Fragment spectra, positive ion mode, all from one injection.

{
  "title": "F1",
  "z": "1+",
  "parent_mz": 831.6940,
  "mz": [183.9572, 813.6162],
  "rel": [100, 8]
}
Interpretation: Best ion formula, uncertain: C47H96N2O7P+. This scan alone may not settle the call. RT 1351 s.

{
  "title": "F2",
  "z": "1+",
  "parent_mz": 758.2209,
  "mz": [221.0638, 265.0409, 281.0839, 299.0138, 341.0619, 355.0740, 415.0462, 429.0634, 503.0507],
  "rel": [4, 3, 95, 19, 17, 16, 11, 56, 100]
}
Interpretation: Reads as siloxane background ion. This scan alone may not settle the call. (p = 0.93). RT 1354 s.

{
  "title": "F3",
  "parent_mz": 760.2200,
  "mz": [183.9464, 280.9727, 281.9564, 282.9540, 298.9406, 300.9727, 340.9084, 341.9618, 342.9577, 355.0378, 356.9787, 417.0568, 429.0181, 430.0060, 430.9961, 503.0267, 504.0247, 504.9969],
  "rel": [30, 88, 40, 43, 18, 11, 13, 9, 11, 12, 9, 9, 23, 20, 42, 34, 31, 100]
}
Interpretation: Reads as siloxane background ion. This scan alone may not settle the call. (p = 0.93). RT 1355 s.

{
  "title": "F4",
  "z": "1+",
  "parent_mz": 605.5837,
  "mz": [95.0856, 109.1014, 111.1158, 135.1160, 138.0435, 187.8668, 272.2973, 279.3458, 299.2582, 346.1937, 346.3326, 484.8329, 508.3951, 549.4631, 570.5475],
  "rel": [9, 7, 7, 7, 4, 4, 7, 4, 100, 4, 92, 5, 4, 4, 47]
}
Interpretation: Reads as inorganic or metal-containing ion. This scan alone may not settle the call. (p = 0.78). RT 1355 s.

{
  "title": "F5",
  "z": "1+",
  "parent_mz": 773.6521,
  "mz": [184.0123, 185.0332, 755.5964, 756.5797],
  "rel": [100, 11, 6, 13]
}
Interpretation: Likely the lipid SM 39:1;O2 (C44H89N2O6P, [M+H]+). This scan alone may not settle the call. (p = 0.73). RT 1365 s.

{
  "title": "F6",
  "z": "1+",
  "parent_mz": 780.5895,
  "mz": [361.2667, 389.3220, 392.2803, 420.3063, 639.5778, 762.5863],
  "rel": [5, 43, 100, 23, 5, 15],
  "ion": ["", "", "C23H38NO4+", "", "", ""]
}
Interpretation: Best ion formula, uncertain: C45H83NO7P+. (p = 0.55). RT 1368 s.

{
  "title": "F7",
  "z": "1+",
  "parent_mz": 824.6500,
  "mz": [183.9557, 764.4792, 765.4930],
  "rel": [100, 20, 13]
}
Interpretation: Tentatively the lipid PC 40:2 (C48H92NO8P, [M+H-H2O]+). This scan alone may not settle the call. (p = 0.67). RT 1372 s.

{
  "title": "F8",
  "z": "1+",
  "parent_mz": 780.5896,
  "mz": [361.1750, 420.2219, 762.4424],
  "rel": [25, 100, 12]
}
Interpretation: Tentatively the lipid PE 40:3 (C45H84NO8P, [M+H-H2O]+). This scan alone may not settle the call. (p = 0.66). RT 1377 s.

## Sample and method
Organism: Homo sapiens
Mass spectrometer: LTQ Velos ETD
Preparation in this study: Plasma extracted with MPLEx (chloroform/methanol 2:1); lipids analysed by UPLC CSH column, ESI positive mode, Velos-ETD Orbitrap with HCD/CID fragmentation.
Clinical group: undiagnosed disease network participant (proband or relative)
Material: blood plasma
Method: LC-MS/MS lipidomics, positive mode
Title: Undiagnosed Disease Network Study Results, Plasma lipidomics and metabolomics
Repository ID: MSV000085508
